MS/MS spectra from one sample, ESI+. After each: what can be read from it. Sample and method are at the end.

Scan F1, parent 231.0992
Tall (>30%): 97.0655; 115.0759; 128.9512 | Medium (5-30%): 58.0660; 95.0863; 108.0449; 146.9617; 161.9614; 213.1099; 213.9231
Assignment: Small ions: 115.0759 C6H11O2+, 108.0449 C6H6NO+, 97.0655 C6H9O+, 95.0863 C7H11+, 58.0660 C3H8N+. Formula: undetermined. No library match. tR 7.3 min.

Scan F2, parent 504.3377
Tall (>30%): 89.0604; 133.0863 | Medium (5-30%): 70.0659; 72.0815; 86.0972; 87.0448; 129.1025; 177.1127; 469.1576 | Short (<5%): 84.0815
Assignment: Tentatively CCOCCOCCOCCOCCOCCOCCOCCOCCOCCOCCO (C22H46O11, [M+NH4]+). Class: Organooxygen compounds. tR 7.3 min.
Peak assignments: 87.0448 = C4H7O2+ | 89.0604 = C4H9O2+ | 133.0863 = C6H13O3+ | 177.1127 = C8H17O4+
Possible structures for C22H46O11 [M+NH4]+ (probability): 59% CCOCCOCCOCCOCCOCCOCCOCCOCCOCCOCCO | 3% OCCOCCOCCOCCOCCCCOCCOCCOCCOCCOCCO | 38% none of these

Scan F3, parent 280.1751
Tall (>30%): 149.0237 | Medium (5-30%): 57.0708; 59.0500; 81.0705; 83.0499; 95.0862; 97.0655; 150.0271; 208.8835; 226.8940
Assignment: Tentative composition C12H26NO6+. This ion alone may not settle the call. tR 7.3 min.

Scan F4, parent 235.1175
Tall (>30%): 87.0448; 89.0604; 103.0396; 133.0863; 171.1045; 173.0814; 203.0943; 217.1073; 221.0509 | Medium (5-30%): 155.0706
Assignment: Tentative composition C10H19O6+. tR 7.3 min.
Peak assignments: 87.0448 = C4H7O2+ | 89.0604 = C4H9O2+ | 103.0396 = C4H7O3+ | 133.0863 = C6H13O3+ | 155.0706 = C8H11O3+ (loss of C2H8O3) | 173.0814 = C8H13O4+ (loss of C2H6O2) | 217.1073 = C10H17O5+ (loss of H2O)

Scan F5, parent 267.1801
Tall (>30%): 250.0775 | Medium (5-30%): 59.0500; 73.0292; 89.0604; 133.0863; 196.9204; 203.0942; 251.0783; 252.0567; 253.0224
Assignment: Small ions: 133.0863 C6H13O3+, 89.0604 C4H9O2+, 59.0500 C3H7O+. Often a marker: 89.0604 (polyethylene glycol unit); isomers are possible. Formula: undetermined. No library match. tR 7.3 min.

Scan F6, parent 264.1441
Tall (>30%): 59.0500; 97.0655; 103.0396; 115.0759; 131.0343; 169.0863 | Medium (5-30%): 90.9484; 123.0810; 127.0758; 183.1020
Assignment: Formula candidates: C11H22NO6+ 0.78. If C11H22NO6+: fragment formulas: 183.1020 C10H15O3+, 169.0863 C9H13O3+, 131.0343 C5H7O4+, 127.0758 C7H11O2+, 123.0810 C8H11O+, 115.0759 C6H11O2+, 103.0396 C4H7O3+, 97.0655 C6H9O+, 59.0500 C3H7O+. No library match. tR 7.3 min.

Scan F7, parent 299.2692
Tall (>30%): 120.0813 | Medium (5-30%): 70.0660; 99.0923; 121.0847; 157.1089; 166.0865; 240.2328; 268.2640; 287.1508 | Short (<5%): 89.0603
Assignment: Small ions: 99.0923 C5H11N2+, 70.0660 C4H8N+. Formula candidates: C17H35N2O2+ 0.24. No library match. tR 7.3 min.

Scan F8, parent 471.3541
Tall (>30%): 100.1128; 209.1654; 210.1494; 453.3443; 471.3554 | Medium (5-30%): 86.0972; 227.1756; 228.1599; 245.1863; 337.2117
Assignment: [M+H]+ of C24H46N4O5; a weak lead is NCCCCCCNC(=O)CCCCC(=O)NCCCCCCNC(=O)CCCCC(=O)O or something close to it. tR 7.3 min.
Peak assignments: 86.0972 = C5H12N+ | 100.1128 = C6H14N+ | 209.1654 = C12H21N2O+ | 210.1494 = C12H20NO2+ | 227.1756 = C12H23N2O2+ | 228.1599 = C12H22NO3+ | 245.1863 = C12H25N2O3+ | 453.3443 = C24H45N4O4+ (loss of H2O) | 471.3554 = precursor
Possible structures for C24H46N4O5 [M+H]+ (probability): 40% NCCCCCCNC(=O)CCCCC(=O)NCCCCCCNC(=O)CCCCC(=O)O | 60% none of these

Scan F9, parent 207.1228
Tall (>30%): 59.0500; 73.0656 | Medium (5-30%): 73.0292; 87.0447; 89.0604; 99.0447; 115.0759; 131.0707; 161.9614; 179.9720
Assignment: Likely formula C9H18O5 ([M+H]+, ion C9H19O5+). tR 7.3 min.
Peak assignments: 59.0500 = C3H7O+ | 73.0292 = C3H5O2+ | 73.0656 = C4H9O+ | 87.0447 = C4H7O2+ | 89.0604 = C4H9O2+ | 99.0447 = C5H7O2+ | 115.0759 = C6H11O2+ (loss of C3H8O3) | 131.0707 = C6H11O3+ (loss of C3H8O2)

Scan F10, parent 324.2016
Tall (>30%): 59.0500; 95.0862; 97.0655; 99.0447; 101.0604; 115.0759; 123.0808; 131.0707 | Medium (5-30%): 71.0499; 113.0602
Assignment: Likely formula C14H26O7 ([M+NH4]+, ion C14H30NO7+). tR 7.3 min.
Peak assignments: 59.0500 = C3H7O+ | 71.0499 = C4H7O+ | 95.0862 = C7H11+ | 97.0655 = C6H9O+ | 99.0447 = C5H7O2+ | 101.0604 = C5H9O2+ | 113.0602 = C6H9O2+ | 115.0759 = C6H11O2+ | 123.0808 = C8H11O+ | 131.0707 = C6H11O3+

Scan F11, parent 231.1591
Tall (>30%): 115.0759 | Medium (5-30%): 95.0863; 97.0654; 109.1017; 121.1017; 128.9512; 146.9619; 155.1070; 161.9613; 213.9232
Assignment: Likely formula C12H22O4 ([M+H]+, ion C12H23O4+). tR 7.3 min.
Peak assignments: 95.0863 = C7H11+ | 97.0654 = C6H9O+ | 109.1017 = C8H13+ | 115.0759 = C6H11O2+ | 121.1017 = C9H13+ | 155.1070 = C9H15O2+ (loss of C3H8O2)

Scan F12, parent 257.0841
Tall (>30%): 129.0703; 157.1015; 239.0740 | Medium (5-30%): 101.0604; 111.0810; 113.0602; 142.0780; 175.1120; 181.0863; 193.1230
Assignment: Tentative composition C12H17O4S+. tR 7.3 min.
Peak assignments: 101.0604 = C5H9O2+ | 111.0810 = C7H11O+ | 113.0602 = C6H9O2+ | 129.0703 = C10H9+ | 142.0780 = C11H10+• | 157.1015 = C12H13+ (loss of H4O4S) | 175.1120 = C12H15O+ (loss of H2O3S) | 181.0863 = C10H13O3+ (loss of C2H4OS) | 193.1230 = C12H17O2+ (loss of O2S) | 239.0740 = C12H15O3S+ (loss of H2O)

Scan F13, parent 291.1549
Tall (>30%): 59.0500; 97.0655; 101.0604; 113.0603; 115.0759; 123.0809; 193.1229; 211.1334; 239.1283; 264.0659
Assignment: Small ions: 123.0809 C8H11O+, 115.0759 C6H11O2+, 113.0603 C6H9O2+, 101.0604 C5H9O2+, 97.0655 C6H9O+, 59.0500 C3H7O+. Formula: undetermined. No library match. tR 7.3 min.

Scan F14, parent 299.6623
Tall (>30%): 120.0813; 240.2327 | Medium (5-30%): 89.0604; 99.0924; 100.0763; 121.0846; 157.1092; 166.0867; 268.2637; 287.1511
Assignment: Small ions: 99.0924 C5H11N2+, 89.0604 C4H9O2+. Formula: undetermined. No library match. tR 7.3 min.

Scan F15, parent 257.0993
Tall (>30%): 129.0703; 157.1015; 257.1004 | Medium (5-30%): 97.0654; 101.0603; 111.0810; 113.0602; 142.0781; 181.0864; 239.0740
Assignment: Tentative composition C10H18NaO6+. This ion alone may not settle the call. tR 7.3 min.
Peak assignments: 97.0654 = C6H9O+ | 101.0603 = C5H9O2+ | 111.0810 = C7H11O+ | 113.0602 = C6H9O2+ | 129.0703 = C10H9+ | 181.0864 = C10H13O3+ (loss of H5NaO3) | 257.1004 = precursor

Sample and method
Source given for the study: environmental samples
Sample: method: amino acid targeted analysis; material: fracking fluid
Project: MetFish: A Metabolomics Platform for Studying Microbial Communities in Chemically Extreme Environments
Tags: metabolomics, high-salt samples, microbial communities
